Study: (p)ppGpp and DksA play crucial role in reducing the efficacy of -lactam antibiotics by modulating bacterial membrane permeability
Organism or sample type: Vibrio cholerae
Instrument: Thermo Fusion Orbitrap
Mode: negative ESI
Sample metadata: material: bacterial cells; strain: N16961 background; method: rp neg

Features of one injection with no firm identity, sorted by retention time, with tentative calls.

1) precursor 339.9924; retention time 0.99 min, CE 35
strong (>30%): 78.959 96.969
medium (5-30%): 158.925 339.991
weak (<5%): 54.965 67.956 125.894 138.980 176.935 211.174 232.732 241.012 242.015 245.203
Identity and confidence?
C6H13O12P2-; most likely C6H14O12P2 as [M-H]-. No structure assigned. Class: Organooxygen compounds. What was isolated is the M+1 isotope of that ion. Estimated probability 0.92.

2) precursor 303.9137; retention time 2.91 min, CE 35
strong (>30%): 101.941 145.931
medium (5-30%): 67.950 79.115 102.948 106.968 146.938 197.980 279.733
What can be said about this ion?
Reads as inorganic or metal-containing ion. Estimated probability 0.80.

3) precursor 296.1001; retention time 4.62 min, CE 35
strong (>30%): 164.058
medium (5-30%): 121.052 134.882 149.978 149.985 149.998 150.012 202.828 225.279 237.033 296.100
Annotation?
Ion formula C11H14N5O5-; adduct and structure open. A better scan would help confirm this.

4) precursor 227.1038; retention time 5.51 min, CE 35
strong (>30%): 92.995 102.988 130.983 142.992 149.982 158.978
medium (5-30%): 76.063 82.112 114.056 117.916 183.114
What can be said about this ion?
Unknown. The spectrum may be mixed.

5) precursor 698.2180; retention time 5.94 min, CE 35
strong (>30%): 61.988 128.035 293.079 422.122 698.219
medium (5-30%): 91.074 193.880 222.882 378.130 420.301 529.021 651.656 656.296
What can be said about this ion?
Unknown.

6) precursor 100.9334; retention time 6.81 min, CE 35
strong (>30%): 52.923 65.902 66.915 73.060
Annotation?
Reads as inorganic or metal-containing ion. Estimated probability 0.65. The spectrum may be mixed.

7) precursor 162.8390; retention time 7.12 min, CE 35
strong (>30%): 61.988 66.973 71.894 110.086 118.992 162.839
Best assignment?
Reads as inorganic or metal-containing ion. Estimated probability 0.65.

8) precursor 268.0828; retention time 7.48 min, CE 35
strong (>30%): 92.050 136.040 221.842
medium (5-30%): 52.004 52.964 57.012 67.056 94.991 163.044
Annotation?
Tentative composition C12H14NO6-. Estimated probability 0.88.
Peak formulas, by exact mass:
m/z 67.056 C5H7-
m/z 92.050 C6H6N- loss of C6H8O6
m/z 136.040 C7H6NO2- loss of C5H8O4
Chance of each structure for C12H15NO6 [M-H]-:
17% Nc1ccccc1C(=O)OC1OC(CO)C(O)C1O
83% something else

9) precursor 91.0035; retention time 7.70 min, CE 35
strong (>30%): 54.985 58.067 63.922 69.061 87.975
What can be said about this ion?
Reads as inorganic or metal-containing ion. Estimated probability 0.65.

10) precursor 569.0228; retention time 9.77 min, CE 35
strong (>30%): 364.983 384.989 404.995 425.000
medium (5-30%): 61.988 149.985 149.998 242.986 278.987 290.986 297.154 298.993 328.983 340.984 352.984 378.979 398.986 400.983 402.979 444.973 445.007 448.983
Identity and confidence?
Reads as inorganic or metal-containing ion. Estimated probability 0.65. The spectrum may be mixed.

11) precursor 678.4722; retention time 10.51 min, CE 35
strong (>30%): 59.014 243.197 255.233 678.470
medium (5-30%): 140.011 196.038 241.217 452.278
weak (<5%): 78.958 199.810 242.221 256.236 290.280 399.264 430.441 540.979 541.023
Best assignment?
Tentatively the lipid PE 30:0;O (C35H70NO9P, [M-H]-). Estimated probability 0.68.
Peak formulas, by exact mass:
m/z 59.014 C2H3O2-
m/z 78.958 O3P-
m/z 140.011 C2H7NO4P-
m/z 196.038 C5H11NO5P-
m/z 241.217 C15H29O2-
m/z 243.197 C14H27O3-
m/z 255.233 C16H31O2-
m/z 452.278 C21H43NO7P-
m/z 678.470 precursor

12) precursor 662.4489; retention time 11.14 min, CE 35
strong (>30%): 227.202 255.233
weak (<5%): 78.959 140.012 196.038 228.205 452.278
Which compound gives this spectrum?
Formula candidates: C34H64NO11-, score 0.75. Under C34H64NO11-: fragment formulas: 255.233 C16H31O2-, 227.202 C14H27O2-.

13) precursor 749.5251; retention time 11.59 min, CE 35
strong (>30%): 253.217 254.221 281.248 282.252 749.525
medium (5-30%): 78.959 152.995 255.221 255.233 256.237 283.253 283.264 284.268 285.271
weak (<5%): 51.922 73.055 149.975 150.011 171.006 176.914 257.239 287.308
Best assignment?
Tentative composition C40H76O10P-.

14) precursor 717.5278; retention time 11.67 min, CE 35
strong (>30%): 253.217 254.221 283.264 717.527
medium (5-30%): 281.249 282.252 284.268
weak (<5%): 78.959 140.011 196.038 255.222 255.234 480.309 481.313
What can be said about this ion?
Tentatively the lipid PE 34:1 (C39H76NO8P, [M-H]-). What was isolated is the M+1 isotope of that ion. Estimated probability 0.51.

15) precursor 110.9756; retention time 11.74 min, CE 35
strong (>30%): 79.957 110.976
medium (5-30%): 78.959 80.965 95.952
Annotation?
Likely Methyl bisulfate, COS(=O)(=O)O (CH4O4S, [M-H]-). Class: Organic sulfuric acids and derivatives. Estimated probability 0.81.
Peak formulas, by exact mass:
m/z 80.965 HO3S- loss of CH2O
m/z 110.976 precursor
Chance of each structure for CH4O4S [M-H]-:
81% Methyl bisulfate, COS(=O)(=O)O
19% something else

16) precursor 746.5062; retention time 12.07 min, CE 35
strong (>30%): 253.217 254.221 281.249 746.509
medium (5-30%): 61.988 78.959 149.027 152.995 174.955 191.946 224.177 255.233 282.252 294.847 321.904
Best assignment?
Ion formula C40H74O10P-; adduct and structure open. Class: Glycerophospholipids. What was isolated is the M+1 isotope of that ion. Estimated probability 0.98.

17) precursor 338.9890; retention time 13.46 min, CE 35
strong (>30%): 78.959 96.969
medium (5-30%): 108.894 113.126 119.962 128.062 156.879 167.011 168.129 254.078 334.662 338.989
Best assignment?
C6H13O12P2-; most likely C6H14O12P2 as [M-H]-. No structure assigned. Class: Organooxygen compounds. Estimated probability 0.88.
Peak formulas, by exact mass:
m/z 78.959 O3P-
m/z 96.969 H2O4P-
m/z 167.011 C4H8O5P- loss of C2H5O7P
m/z 338.989 precursor
Chance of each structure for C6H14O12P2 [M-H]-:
30% 1,6-di-O-phosphono-fructose, O=C(COP(=O)(O)O)C(O)C(O)C(O)COP(=O)(O)O
16% Fosfructose, O=P(O)(O)OCC1OC(O)(COP(=O)(O)O)C(O)C1O
8% Glucose-1,6-diphosphate, O=P(O)(O)OCC1OC(OP(=O)(O)O)C(O)C(O)C1O
6% Fructose 2,6-bisphosphate, O=P(O)(O)OCC1OC(CO)(OP(=O)(O)O)C(O)C1O
5% O=CC(O)(COP(=O)(O)O)C(O)C(O)COP(=O)(O)O
35% something else
